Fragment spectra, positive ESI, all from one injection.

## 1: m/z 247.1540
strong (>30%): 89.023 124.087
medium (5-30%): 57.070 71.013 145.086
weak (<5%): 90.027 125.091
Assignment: Tentatively dibutyl (s)-malate, CCCCOC(=O)CC(O)C(=O)OCCCC (C12H22O5, [M+H]+). Likely class: Hydroxy acids and derivatives. Estimated probability 0.67. RT 4.5 min.
Chance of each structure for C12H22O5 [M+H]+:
dibutyl (s)-malate, CCCCOC(=O)CC(O)C(=O)OCCCC, p=67%
not listed, p=33%
Peak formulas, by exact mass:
57.070 C4H9+
71.013 C3H3O2+
89.023 C3H5O3+
145.086 C7H13O3+

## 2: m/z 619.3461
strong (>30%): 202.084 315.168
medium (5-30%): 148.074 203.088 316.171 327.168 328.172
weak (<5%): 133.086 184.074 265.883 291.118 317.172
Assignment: Likely Stercobilinogen, CCC1C(=O)NC(Cc2[nH]c(Cc3[nH]c(CC4NC(=O)C(C)C4CC)c(C)c3CCC(=O)O)c(CCC(=O)O)c2C)C1C (C33H48N4O6, [M+Na]+). Estimated probability 0.76. RT 4.5 min.
Chance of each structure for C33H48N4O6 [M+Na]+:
Stercobilinogen, CCC1C(=O)NC(Cc2[nH]c(Cc3[nH]c(CC4NC(=O)C(C)C4CC)c(C)c3CCC(=O)O)c(CCC(=O)O)c2C)C1C, p=76%
not listed, p=24%
Peak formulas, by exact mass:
148.074 C7H11NNaO+
184.074 C10H11NNaO+
202.084 C10H13NNaO2+
315.168 C16H24N2NaO3+
327.168 C17H24N2NaO3+

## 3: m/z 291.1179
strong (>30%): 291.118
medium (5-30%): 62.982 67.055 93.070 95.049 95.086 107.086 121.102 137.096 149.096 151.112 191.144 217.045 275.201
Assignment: Low-mass fragments fit 151.112 C10H15O+, 149.096 C10H13O+, 137.096 C9H13O+, 121.102 C9H13+, 107.086 C8H11+, 95.086 C7H11+, 95.049 C6H7O+, 93.070 C7H9+, 67.055 C5H7+. No formula scored well. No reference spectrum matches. RT 4.5 min.

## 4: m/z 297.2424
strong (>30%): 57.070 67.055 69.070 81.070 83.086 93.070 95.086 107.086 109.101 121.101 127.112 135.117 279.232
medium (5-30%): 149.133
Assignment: A weak lead: FA 18:1;O2, C18H34O4, [M+H-H2O]+. Estimated probability 0.54. RT 4.5 min.
Peak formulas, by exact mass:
57.070 C4H9+
67.055 C5H7+
69.070 C5H9+
81.070 C6H9+
83.086 C6H11+
93.070 C7H9+
95.086 C7H11+
107.086 C8H11+
109.101 C8H13+
121.101 C9H13+
127.112 C8H15O+
135.117 C10H15+
149.133 C11H17+
279.232 C18H31O2+

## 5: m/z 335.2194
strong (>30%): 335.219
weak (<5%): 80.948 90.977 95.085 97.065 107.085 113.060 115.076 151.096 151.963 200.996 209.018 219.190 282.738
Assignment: Tentative composition C18H32NaO4+. A better scan would help confirm this. RT 4.5 min.

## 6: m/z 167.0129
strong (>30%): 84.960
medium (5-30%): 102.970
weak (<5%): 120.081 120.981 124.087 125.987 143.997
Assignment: Likely inorganic or metal-containing ion. Estimated probability 0.80. RT 4.5 min.

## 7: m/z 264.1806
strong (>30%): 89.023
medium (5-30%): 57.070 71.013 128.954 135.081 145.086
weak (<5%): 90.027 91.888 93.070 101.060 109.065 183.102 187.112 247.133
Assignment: Likely dibutyl (s)-malate, CCCCOC(=O)CC(O)C(=O)OCCCC (C12H22O5, [M+NH4]+). Estimated probability 0.71. RT 4.5 min.
Chance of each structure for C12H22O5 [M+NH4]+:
dibutyl (s)-malate, CCCCOC(=O)CC(O)C(=O)OCCCC, p=71%
not listed, p=29%
Peak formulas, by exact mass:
57.070 C4H9+ (piece *CCCC)
71.013 C3H3O2+
89.023 C3H5O3+
135.081 C9H11O+
145.086 C7H13O3+

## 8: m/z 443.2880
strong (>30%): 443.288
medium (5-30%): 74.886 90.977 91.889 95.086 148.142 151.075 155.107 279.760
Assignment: The ion is C24H40N2NaO4+. Another ion of the same compound would help confirm this. RT 4.5 min.
